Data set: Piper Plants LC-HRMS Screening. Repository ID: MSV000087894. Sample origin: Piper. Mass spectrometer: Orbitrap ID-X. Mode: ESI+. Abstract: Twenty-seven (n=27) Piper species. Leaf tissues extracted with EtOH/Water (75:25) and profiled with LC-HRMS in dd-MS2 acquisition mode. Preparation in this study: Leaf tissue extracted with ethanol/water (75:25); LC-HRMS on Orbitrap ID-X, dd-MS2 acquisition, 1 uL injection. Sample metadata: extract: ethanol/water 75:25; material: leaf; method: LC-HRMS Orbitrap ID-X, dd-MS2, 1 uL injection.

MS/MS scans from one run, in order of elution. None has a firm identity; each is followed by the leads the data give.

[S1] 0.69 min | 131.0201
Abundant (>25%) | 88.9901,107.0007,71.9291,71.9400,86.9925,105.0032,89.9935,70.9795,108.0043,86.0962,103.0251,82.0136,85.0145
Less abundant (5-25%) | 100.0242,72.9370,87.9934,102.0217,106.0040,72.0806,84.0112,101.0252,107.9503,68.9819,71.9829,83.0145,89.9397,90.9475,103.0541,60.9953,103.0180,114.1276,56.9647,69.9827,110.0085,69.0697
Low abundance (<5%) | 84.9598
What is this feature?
Mass differences fit CO to 103.0251, CH2O2 to 85.0145. No confident formula. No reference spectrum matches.

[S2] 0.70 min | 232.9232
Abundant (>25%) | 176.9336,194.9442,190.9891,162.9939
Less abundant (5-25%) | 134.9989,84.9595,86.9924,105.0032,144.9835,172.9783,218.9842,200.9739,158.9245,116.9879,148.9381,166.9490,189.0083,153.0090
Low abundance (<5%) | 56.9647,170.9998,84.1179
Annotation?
Reads as inorganic or metal-containing ion.

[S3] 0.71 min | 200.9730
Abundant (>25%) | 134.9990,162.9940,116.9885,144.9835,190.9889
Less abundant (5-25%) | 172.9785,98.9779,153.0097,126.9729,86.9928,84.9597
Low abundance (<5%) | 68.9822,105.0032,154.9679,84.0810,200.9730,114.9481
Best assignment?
Ion formula probably C11H2ClO2+. Some main peaks are unassigned, so the spectrum may be mixed.

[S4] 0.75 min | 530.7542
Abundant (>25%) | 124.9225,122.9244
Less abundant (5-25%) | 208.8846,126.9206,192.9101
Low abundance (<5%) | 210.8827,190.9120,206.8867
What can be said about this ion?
Reads as inorganic or metal-containing ion.

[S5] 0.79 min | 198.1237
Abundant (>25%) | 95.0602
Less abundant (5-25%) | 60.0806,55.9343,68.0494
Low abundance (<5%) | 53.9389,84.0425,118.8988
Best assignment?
[M+H]+ of C9H15N3O2, probably Hercynine, C[N+](C)(C)C(Cc1cnc[nH]1)C(=O)[O-]. Likely class: Carboxylic acids and derivatives.
Possible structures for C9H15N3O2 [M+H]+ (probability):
  79% Hercynine, C[N+](C)(C)C(Cc1cnc[nH]1)C(=O)[O-]
  21% none of these
Peak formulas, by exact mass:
  60.0806 = C3H10N+ protonated trimethylamine
  68.0494 = C4H6N+
  95.0602 = C5H7N2+

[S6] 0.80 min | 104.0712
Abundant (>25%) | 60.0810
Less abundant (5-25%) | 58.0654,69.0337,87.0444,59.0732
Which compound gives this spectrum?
Ion C4H10NO2+, likely [M+H]+ of C4H9NO2; structure open.
Peak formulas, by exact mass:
  58.0654 = C3H8N+ (loss of CH2O2)
  60.0810 = C3H10N+ (loss of CO2)
  69.0337 = C4H5O+ (loss of H2O + NH3)
  87.0444 = C4H7O2+ (loss of NH3)

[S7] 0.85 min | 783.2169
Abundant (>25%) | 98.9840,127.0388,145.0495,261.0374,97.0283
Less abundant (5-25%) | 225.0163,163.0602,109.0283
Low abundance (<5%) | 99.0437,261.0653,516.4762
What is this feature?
Small ions: 163.0602 C6H11O5+, 145.0495 C6H9O4+, 127.0388 C6H7O3+, 109.0283 C6H5O2+, 97.0283 C5H5O2+. No confident formula. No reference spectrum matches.

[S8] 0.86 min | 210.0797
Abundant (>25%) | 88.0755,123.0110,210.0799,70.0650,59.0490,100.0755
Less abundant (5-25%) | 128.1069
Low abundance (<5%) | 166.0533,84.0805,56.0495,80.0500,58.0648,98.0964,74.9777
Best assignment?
[M+H]+ of C7H15NO4S, probably 3[N-Morpholino]propane sulfonic acid, O=S(=O)(O)CCCN1CCOCC1. Likely class: Oxazinanes.
Possible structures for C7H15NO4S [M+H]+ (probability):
  84% 3[N-Morpholino]propane sulfonic acid, O=S(=O)(O)CCCN1CCOCC1
  16% none of these
Peak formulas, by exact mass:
  56.0495 = C3H6N+
  59.0490 = C3H7O+
  70.0650 = C4H8N+
  80.0500 = C5H6N+
  84.0805 = C5H10N+
  88.0755 = C4H10NO+
  100.0755 = C5H10NO+ methylene-morpholinium
  123.0110 = C3H7O3S+ (loss of C4H9NO)
  128.1069 = C7H14NO+ (loss of H2O3S)
  166.0533 = C5H12NO3S+ (loss of C2H4O)
  210.0799 = precursor

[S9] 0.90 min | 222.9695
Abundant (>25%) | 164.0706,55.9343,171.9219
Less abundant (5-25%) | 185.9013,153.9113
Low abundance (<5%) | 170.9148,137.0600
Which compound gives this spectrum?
Reads as inorganic or metal-containing ion.

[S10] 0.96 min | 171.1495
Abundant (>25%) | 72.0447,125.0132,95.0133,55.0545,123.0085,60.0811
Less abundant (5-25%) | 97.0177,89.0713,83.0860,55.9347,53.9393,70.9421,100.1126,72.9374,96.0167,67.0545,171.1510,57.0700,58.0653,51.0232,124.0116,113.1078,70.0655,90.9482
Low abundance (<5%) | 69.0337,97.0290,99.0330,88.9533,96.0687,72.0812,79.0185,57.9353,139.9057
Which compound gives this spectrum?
Ion C9H19N2O+, likely [M+H]+ of C9H18N2O; structure open.
Possible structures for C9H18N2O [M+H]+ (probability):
  23% 3-Cyclohexyl-1,1-dimethylurea, CN(C)C(=O)NC1CCCCC1
  77% none of these
Peak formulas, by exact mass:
  51.0232 = C4H3+
  55.0545 = C4H7+
  57.0700 = C4H9+
  58.0653 = C3H8N+
  60.0811 = C3H10N+
  67.0545 = C5H7+
  69.0337 = C4H5O+
  70.0655 = C4H8N+
  72.0447 = C3H6NO+ (loss of C6H13N)
  83.0860 = C6H11+ (loss of C3H8N2O)
  89.0713 = C3H9N2O+ (loss of C6H10)
  100.1126 = C6H14N+ (loss of C3H5NO)
  113.1078 = C6H13N2+ (loss of C3H6O)
  171.1510 = precursor

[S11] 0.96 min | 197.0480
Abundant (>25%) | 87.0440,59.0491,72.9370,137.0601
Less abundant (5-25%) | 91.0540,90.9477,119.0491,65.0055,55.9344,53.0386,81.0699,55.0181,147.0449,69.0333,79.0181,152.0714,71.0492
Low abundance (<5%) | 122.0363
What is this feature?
Mass differences fit C5H8O4 to 65.0055. Small ions: 91.0540 C7H7+, 87.0440 C4H7O2+, 81.0699 C6H9+, 79.0181 C5H3O+, 71.0492 C4H7O+, 69.0333 C4H5O+, 59.0491 C3H7O+, 55.0181 C3H3O+, 53.0386 C4H5+. Formula candidates: C6H13O5S+ (53% of fragment height). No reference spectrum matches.

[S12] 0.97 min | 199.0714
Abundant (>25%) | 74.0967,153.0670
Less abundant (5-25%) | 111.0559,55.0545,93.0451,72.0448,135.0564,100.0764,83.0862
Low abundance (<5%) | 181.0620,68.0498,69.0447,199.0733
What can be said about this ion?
Ion formula probably C8H11N2O4+.

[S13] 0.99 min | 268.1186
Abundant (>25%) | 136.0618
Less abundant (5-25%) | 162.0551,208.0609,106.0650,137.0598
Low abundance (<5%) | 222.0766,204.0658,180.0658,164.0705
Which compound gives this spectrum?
Small ions: 137.0598 C8H9O2+, 136.0618 C5H6N5+, 106.0650 C7H8N+. No confident formula. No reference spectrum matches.

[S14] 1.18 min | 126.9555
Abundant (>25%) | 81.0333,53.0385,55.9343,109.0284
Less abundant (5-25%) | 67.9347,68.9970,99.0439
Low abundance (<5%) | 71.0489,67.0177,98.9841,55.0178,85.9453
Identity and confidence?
No confident formula. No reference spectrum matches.

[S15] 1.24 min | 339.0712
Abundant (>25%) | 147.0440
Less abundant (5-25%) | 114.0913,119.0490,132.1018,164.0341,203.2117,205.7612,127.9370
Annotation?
Small ions: 132.1018 C6H14NO2+, 114.0913 C6H12NO+. Formula candidates: C16H14ClF2N2O2+ (79% of fragment height). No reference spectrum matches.

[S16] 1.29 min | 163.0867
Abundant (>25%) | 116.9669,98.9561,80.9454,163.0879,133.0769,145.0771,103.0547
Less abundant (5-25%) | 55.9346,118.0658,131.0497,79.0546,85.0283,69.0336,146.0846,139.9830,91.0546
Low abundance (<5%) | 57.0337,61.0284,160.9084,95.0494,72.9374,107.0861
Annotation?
Ion formula probably C9H11N2O+. Some main peaks are unassigned, so the spectrum may be mixed.
